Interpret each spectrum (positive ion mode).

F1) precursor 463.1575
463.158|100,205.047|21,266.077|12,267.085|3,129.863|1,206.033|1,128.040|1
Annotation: [M+Na]+ of C21H28O10; best candidate, uncertain: COc1cc(C(O)C(CO)Oc2c(OC)cc(C(O)C(O)CO)cc2OC)ccc1O. Confidence 0.60. Observed at 213 s.
Peak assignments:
- 205.047 C9H10NaO4+
- 266.077 C11H15NaO6+•
- 267.085 C11H16NaO6+ loss of C10H12O4
- 463.158 C21H28NaO10+ precursor
Structure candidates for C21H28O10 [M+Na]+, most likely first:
- 0.60 COc1cc(C(O)C(CO)Oc2c(OC)cc(C(O)C(O)CO)cc2OC)ccc1O
- 0.40 other

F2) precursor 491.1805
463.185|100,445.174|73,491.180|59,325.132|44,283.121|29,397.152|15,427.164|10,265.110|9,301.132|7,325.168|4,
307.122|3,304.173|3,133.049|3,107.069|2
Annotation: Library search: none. Ranked ion formulas (unconfirmed): C19H31N4O9S+, score 0.16. Neutral losses: CO to 463.185, CH2O2 to 445.174, CH2O2 + H2O to 427.164. Observed at 210 s.

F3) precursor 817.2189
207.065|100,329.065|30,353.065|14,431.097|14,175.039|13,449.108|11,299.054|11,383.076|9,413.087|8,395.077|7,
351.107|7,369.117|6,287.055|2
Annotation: Tentatively 7-O-(6-sinapoylglucosyl)isoorientin, COc1cc(C=CC(=O)OCC2OC(Oc3cc4oc(-c5ccc(O)c(O)c5)cc(=O)c4c(O)c3C3OC(CO)C(O)C(O)C3O)C(O)C(O)C2O)cc(OC)c1O or a related isomer (C38H40O20, [M+H]+). Likely class: Flavonoids. Confidence 0.53. Observed at 252 s.
Peak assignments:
- 175.039 C10H7O3+
- 207.065 C11H11O4+
- 299.054 C16H11O6+
- 329.065 C17H13O7+
- 351.107 C17H19O8+
- 353.065 C19H13O7+
- 369.117 C17H21O9+
- 383.076 C20H15O8+
- 395.077 C21H15O8+
- 413.087 C21H17O9+
- 431.097 C21H19O10+
- 449.108 C21H21O11+
Structure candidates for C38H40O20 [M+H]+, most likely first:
- 0.27 7-O-(6-sinapoylglucosyl)isoorientin, COc1cc(C=CC(=O)OCC2OC(Oc3cc4oc(-c5ccc(O)c(O)c5)cc(=O)c4c(O)c3C3OC(CO)C(O)C(O)C3O)C(O)C(O)C2O)cc(OC)c1O
- 0.73 other

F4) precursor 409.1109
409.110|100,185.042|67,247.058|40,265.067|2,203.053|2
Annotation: Tentatively Sinapoylhexoside, COc1cc(C=CC(=O)OC2OC(CO)C(O)C(O)C2O)cc(OC)c1O or a related isomer (C17H22O10, [M+Na]+). Confidence 0.64. Observed at 234 s.
Peak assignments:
- 185.042 C6H10NaO5+
- 247.058 C11H12NaO5+ loss of C6H10O5
- 409.110 C17H22NaO10+ precursor
Structure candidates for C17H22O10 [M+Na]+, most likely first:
- 0.13 Sinapoylhexoside, COc1cc(C=CC(=O)OC2OC(CO)C(O)C(O)C2O)cc(OC)c1O
- 0.07 Sinapic acid O-glucoside, COc1cc(C=CC(=O)O)cc(OC)c1OC1OC(CO)C(O)C(O)C1O
- 0.80 other

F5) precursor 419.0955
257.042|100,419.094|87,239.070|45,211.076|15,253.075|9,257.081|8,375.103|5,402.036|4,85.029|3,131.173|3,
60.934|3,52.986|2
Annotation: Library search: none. Ranked ion formulas (unconfirmed): C16H23N2O7S2+, score 0.09. Neutral losses: C6H10O5 to 257.042. Observed at 205 s.

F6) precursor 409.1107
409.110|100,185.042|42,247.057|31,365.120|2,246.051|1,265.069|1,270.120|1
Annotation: Tentatively Sinapic acid O-glucoside, COc1cc(C=CC(=O)O)cc(OC)c1OC1OC(CO)C(O)C(O)C1O or a related isomer (C17H22O10, [M+Na]+). Confidence 0.50. Observed at 236 s.
Peak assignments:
- 185.042 C6H10NaO5+
- 247.057 C11H12NaO5+ loss of C6H10O5
- 365.120 C16H22NaO8+ loss of CO2
- 409.110 C17H22NaO10+ precursor

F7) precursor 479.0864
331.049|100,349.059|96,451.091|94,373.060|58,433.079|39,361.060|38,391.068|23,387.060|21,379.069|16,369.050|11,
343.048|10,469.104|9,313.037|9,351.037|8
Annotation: Likely iron adduct ion: FeC17H27O12+. Confidence 0.61. Observed at 212 s.

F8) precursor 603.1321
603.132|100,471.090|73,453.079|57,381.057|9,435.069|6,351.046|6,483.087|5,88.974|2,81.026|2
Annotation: Tentatively O=c1cc(-c2ccc(O)c(O)c2)oc2cc(O)c(C3OC(CO)C(O)C(O)C3OC3OCC(O)C(O)C3O)c(O)c12 or a related isomer (C26H28O15, [M+Na]+). Likely class: Flavonoids. Confidence 0.52. Observed at 241 s.
Peak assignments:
- 381.057 C18H14NaO8+
- 435.069 C21H16NaO9+ loss of C5H12O6
- 453.079 C21H18NaO10+ loss of C5H10O5
- 471.090 C21H20NaO11+ loss of C5H8O4
- 603.132 C26H28NaO15+ precursor

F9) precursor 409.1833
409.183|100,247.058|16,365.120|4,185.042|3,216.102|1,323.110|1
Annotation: Ion formula probably C19H30NaO8+. Confidence 0.78. Observed at 237 s.
Peak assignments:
- 185.042 C6H10NaO5+
- 247.058 C11H12NaO5+ loss of C8H18O3
- 365.120 C16H22NaO8+ loss of C3H8
- 409.183 C19H30NaO8+ precursor

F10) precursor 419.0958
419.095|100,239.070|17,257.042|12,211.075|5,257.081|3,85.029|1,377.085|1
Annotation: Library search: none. Ranked ion formulas (unconfirmed): C18H20NaO10+, score 0.51; C24H19O5S+, score 0.13. The first would be C18H20O10 as [M+Na]+. If C18H20NaO10+: main product ions: 257.081 C15H13O4+, 257.042 C12H10NaO5+, 239.070 C15H11O3+, 211.075 C14H11O2+. Neutral losses: C6H10O5 to 257.042. Observed at 219 s.

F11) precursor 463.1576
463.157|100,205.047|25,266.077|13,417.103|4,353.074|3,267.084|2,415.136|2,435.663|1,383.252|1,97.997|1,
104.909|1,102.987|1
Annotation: [M+Na]+ of C21H28O10; best candidate, uncertain: COc1cc(C(O)C(CO)Oc2c(OC)cc(C(O)C(O)CO)cc2OC)ccc1O. Confidence 0.59. Observed at 212 s.
Peak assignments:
- 205.047 C9H10NaO4+
- 266.077 C11H15NaO6+•
- 267.084 C11H16NaO6+ loss of C10H12O4
- 415.136 C20H24NaO8+ loss of CH4O2
- 463.157 C21H28NaO10+ precursor
Structure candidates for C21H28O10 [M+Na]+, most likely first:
- 0.59 COc1cc(C(O)C(CO)Oc2c(OC)cc(C(O)C(O)CO)cc2OC)ccc1O
- 0.41 other

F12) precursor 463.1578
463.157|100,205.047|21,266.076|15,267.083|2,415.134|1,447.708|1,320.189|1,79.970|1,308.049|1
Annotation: [M+Na]+ of C21H28O10; best candidate, uncertain: COc1cc(C(O)C(CO)Oc2c(OC)cc(C(O)C(O)CO)cc2OC)ccc1O. Confidence 0.61. Observed at 214 s.
Peak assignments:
- 205.047 C9H10NaO4+
- 266.076 C11H15NaO6+•
- 463.157 C21H28NaO10+ precursor
Structure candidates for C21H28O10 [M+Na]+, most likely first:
- 0.61 COc1cc(C(O)C(CO)Oc2c(OC)cc(C(O)C(O)CO)cc2OC)ccc1O
- 0.39 other

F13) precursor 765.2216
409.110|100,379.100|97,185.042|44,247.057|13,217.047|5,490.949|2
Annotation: Ion formula probably C33H42NaO19+. Confidence 0.66. Observed at 235 s.
Peak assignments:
- 185.042 C6H10NaO5+
- 217.047 C10H10NaO4+
- 247.057 C11H12NaO5+
- 379.100 C16H20NaO9+
- 409.110 C17H22NaO10+

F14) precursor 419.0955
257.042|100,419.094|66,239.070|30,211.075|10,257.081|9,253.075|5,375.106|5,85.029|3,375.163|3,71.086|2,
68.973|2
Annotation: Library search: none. Ranked ion formulas (unconfirmed): C14H20N4O9P+, score 0.09. Neutral losses: C6H10O5 to 257.042. Observed at 203 s.

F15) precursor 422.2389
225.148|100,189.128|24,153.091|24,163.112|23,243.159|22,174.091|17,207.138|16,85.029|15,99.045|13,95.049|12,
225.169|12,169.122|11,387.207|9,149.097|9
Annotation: C19H36NO9+; most likely C19H32O9 as [M+NH4]+. No structure assigned. Confidence 0.90. Observed at 201 s.
Peak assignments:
- 85.029 C4H5O2+
- 95.049 C6H7O+
- 99.045 C5H7O2+
- 149.097 C10H13O+
- 153.091 C9H13O2+
- 163.112 C11H15O+
- 169.122 C10H17O2+
- 174.091 C11H12NO+
- 189.128 C13H17O+
- 207.138 C13H19O2+
- 225.148 C13H21O3+ loss of C6H15NO6
- 243.159 C13H23O4+ loss of C6H13NO5

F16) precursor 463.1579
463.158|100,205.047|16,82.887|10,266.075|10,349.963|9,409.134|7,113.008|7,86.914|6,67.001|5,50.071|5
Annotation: Ion formula probably C21H28NaO10+. Observed at 216 s.

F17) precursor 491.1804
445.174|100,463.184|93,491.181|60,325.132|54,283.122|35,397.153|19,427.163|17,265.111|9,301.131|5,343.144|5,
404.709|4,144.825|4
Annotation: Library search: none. Ranked ion formulas (unconfirmed): C27H27N2O7+, score 0.57. The first would be C27H26N2O7 as [M+H]+. If C27H27N2O7+: fragments: 463.184 C26H27N2O6+, 445.174 C26H25N2O5+, 343.144 C22H19N2O2+, 325.132 C22H17N2O+. Neutral losses: CO to 463.184, CH2O2 to 445.174, CH2O2 + H2O to 427.163. Observed at 209 s.

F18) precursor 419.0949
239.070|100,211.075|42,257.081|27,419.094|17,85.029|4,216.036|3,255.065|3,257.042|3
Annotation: Ion formula probably C20H19O10+. This scan alone may not settle the call. Confidence 0.70. Observed at 221 s.
Peak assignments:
- 211.075 C14H11O2+
- 239.070 C15H11O3+ loss of C5H8O7
- 257.081 C15H13O4+ loss of C5H6O6
- 419.094 C20H19O10+ precursor
Structure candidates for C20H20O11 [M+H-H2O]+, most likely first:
- 0.22 7-O-Methylmangiferin, COc1cc2c(=O)c3c(O)c(C4OC(CO)C(O)C(O)C4O)c(O)cc3oc2cc1O
- 0.08 Irisxanthone, COc1c(O)ccc2c(=O)c3c(O)c(C4OC(CO)C(O)C(O)C4O)c(O)cc3oc12
- 0.03 Homomangiferin, COc1cc2oc3cc(O)c(O)cc3c(=O)c2c(O)c1C1OC(CO)C(O)C(O)C1O
- 0.67 other

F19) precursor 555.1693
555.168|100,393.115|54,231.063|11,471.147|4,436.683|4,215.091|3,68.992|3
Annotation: Ion formula probably C23H32NaO14+. Confidence 0.83. Observed at 223 s.
Peak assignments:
- 215.091 C10H15O5+
- 231.063 C11H12NaO4+
- 393.115 C17H22NaO9+ loss of C6H10O5
- 471.147 C19H28NaO12+ loss of C4H4O2
- 555.168 C23H32NaO14+ precursor

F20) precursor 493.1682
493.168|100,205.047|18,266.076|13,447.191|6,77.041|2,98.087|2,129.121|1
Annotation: C22H30NaO11+; most likely C22H30O11 as [M+Na]+. No structure assigned. This scan alone may not settle the call. Confidence 0.91. Observed at 214 s.
Peak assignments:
- 205.047 C9H10NaO4+
- 266.076 C11H15NaO6+•
- 493.168 C22H30NaO11+ precursor
Structure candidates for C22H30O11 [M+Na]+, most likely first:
- 0.16 COc1cc(C(O)C(CO)Oc2c(OC)cc(C(O)C(O)CO)cc2OC)cc(OC)c1O (in silico)
- 0.84 other

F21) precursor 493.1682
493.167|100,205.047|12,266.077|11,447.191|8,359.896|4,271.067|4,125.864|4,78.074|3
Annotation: C22H30NaO11+; most likely C22H30O11 as [M+Na]+. No structure assigned. This scan alone may not settle the call. Confidence 0.91. Observed at 215 s.
Peak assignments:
- 205.047 C9H10NaO4+
- 266.077 C11H15NaO6+•
- 271.067 C8H15O10+
- 493.167 C22H30NaO11+ precursor
Structure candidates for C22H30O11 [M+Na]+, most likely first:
- 0.16 COc1cc(C(O)C(CO)Oc2c(OC)cc(C(O)C(O)CO)cc2OC)cc(OC)c1O (in silico)
- 0.84 other

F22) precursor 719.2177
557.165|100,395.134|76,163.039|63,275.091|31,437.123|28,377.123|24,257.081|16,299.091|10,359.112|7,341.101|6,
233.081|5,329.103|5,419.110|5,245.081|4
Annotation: Ion formula probably C32H40NaO17+. Confidence 0.51. Observed at 247 s.
Peak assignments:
- 163.039 C9H7O3+
- 233.081 C13H13O4+
- 257.081 C15H13O4+
- 275.091 C15H15O5+
- 299.091 C17H15O5+
- 329.103 C18H17O6+
- 419.110 C22H20NaO7+

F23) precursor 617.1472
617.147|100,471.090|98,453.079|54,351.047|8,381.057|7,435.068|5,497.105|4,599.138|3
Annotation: Likely 2''-O-rhamnosylisoorietin, CC1OC(OC2C(c3c(O)cc4oc(-c5ccc(O)c(O)c5)cc(=O)c4c3O)OC(CO)C(O)C2O)C(O)C(O)C1O or a close isomer (C27H30O15, [M+Na]+). Confidence 0.89. Observed at 243 s.
Peak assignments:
- 351.047 C17H12NaO7+
- 381.057 C18H14NaO8+
- 435.068 C21H16NaO9+ loss of C6H14O6
- 453.079 C21H18NaO10+ loss of C6H12O5
- 471.090 C21H20NaO11+ loss of C6H10O4
- 497.105 C23H22NaO11+ loss of C4H8O4
- 617.147 C27H30NaO15+ precursor
Structure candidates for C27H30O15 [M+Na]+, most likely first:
- 0.26 2''-O-rhamnosylisoorietin, CC1OC(OC2C(c3c(O)cc4oc(-c5ccc(O)c(O)c5)cc(=O)c4c3O)OC(CO)C(O)C2O)C(O)C(O)C1O
- 0.06 Orientin 2''-O-rhamnoside, CC1OC(OC2C(c3c(O)cc(O)c4c(=O)cc(-c5ccc(O)c(O)c5)oc34)OC(CO)C(O)C2O)C(O)C(O)C1O
- 0.03 CC1OC(OC2C(c3c(O)cc(O)c4c(=O)c(O)c(-c5ccc(O)cc5)oc34)OC(CO)C(O)C2O)C(O)C(O)C1O
- 0.65 other

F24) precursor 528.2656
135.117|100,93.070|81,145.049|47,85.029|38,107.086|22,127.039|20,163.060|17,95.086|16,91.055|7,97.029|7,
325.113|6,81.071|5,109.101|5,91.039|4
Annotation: C22H42NO13+; most likely C22H38O13 as [M+NH4]+. No structure assigned. Confidence 0.81. Observed at 253 s.
Peak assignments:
- 81.071 C6H9+
- 85.029 C4H5O2+
- 91.055 C7H7+
- 93.070 C7H9+
- 95.086 C7H11+
- 97.029 C5H5O2+
- 107.086 C8H11+
- 109.101 C8H13+
- 127.039 C6H7O3+
- 135.117 C10H15+
- 145.049 C6H9O4+
- 163.060 C6H11O5+
- 325.113 C12H21O10+

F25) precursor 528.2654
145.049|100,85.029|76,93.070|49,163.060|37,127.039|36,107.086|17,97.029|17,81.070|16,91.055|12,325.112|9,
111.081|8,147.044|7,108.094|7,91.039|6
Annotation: C22H42NO13+; most likely C22H38O13 as [M+NH4]+. No structure assigned. Confidence 0.79. Observed at 261 s.
Peak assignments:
- 81.070 C6H9+
- 85.029 C4H5O2+
- 91.039 C3H7O3+
- 91.055 C7H7+
- 93.070 C7H9+
- 97.029 C5H5O2+
- 107.086 C8H11+
- 111.081 C7H11O+
- 127.039 C6H7O3+
- 145.049 C6H9O4+
- 147.044 C9H7O2+
- 163.060 C6H11O5+
- 325.112 C12H21O10+

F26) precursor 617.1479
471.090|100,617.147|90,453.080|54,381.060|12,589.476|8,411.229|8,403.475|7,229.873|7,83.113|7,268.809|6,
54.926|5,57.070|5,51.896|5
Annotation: Likely 2''-O-rhamnosylisoorietin, CC1OC(OC2C(c3c(O)cc4oc(-c5ccc(O)c(O)c5)cc(=O)c4c3O)OC(CO)C(O)C2O)C(O)C(O)C1O or a close isomer (C27H30O15, [M+Na]+). Confidence 0.85. Observed at 245 s.
Peak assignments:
- 57.070 C4H9+
- 453.080 C21H18NaO10+ loss of C6H12O5
- 471.090 C21H20NaO11+ loss of C6H10O4
- 617.147 C27H30NaO15+ precursor
Structure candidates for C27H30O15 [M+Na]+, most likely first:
- 0.25 2''-O-rhamnosylisoorietin, CC1OC(OC2C(c3c(O)cc4oc(-c5ccc(O)c(O)c5)cc(=O)c4c3O)OC(CO)C(O)C2O)C(O)C(O)C1O
- 0.06 Orientin 2''-O-rhamnoside, CC1OC(OC2C(c3c(O)cc(O)c4c(=O)cc(-c5ccc(O)c(O)c5)oc34)OC(CO)C(O)C2O)C(O)C(O)C1O
- 0.03 CC1OC(OC2C(c3c(O)cc(O)c4c(=O)c(O)c(-c5ccc(O)cc5)oc34)OC(CO)C(O)C2O)C(O)C(O)C1O
- 0.66 other

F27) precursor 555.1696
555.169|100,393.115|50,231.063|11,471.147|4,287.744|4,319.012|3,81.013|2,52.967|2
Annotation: Ion formula probably C23H32NaO14+. Confidence 0.83. Observed at 215 s.
Peak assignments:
- 231.063 C11H12NaO4+
- 319.012 C5H12NaO14+
- 393.115 C17H22NaO9+ loss of C6H10O5
- 471.147 C19H28NaO12+ loss of C4H4O2
- 555.169 C23H32NaO14+ precursor

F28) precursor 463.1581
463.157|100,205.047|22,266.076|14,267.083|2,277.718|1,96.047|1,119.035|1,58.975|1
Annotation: [M+Na]+ of C21H28O10; best candidate, uncertain: COc1cc(C(O)C(CO)Oc2c(OC)cc(C(O)C(O)CO)cc2OC)ccc1O. Confidence 0.60. Observed at 215 s.
Peak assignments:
- 205.047 C9H10NaO4+
- 266.076 C11H15NaO6+•
- 267.083 C11H16NaO6+ loss of C10H12O4
- 463.157 C21H28NaO10+ precursor
Structure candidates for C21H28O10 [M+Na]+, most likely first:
- 0.60 COc1cc(C(O)C(CO)Oc2c(OC)cc(C(O)C(O)CO)cc2OC)ccc1O
- 0.40 other

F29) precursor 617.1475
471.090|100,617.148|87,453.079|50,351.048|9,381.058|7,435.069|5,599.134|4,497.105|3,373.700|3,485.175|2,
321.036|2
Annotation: Likely 2''-O-rhamnosylisoorietin, CC1OC(OC2C(c3c(O)cc4oc(-c5ccc(O)c(O)c5)cc(=O)c4c3O)OC(CO)C(O)C2O)C(O)C(O)C1O or a close isomer (C27H30O15, [M+Na]+). Confidence 0.89. Observed at 244 s.
Peak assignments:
- 351.048 C17H12NaO7+
- 381.058 C18H14NaO8+
- 435.069 C21H16NaO9+ loss of C6H14O6
- 453.079 C21H18NaO10+ loss of C6H12O5
- 471.090 C21H20NaO11+ loss of C6H10O4
- 617.148 C27H30NaO15+ precursor
Structure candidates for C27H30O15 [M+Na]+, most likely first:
- 0.26 2''-O-rhamnosylisoorietin, CC1OC(OC2C(c3c(O)cc4oc(-c5ccc(O)c(O)c5)cc(=O)c4c3O)OC(CO)C(O)C2O)C(O)C(O)C1O
- 0.06 Orientin 2''-O-rhamnoside, CC1OC(OC2C(c3c(O)cc(O)c4c(=O)cc(-c5ccc(O)c(O)c5)oc34)OC(CO)C(O)C2O)C(O)C(O)C1O
- 0.03 CC1OC(OC2C(c3c(O)cc(O)c4c(=O)c(O)c(-c5ccc(O)cc5)oc34)OC(CO)C(O)C2O)C(O)C(O)C1O
- 0.65 other

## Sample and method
Sample origin: Aloe camperi
MS platform: Orbitrap Fusion
Study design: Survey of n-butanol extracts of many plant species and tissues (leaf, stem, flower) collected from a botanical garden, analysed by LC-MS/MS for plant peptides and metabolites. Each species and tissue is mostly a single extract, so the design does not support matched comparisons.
Material: leaf
Setting: botanical garden, adult live plants
Project: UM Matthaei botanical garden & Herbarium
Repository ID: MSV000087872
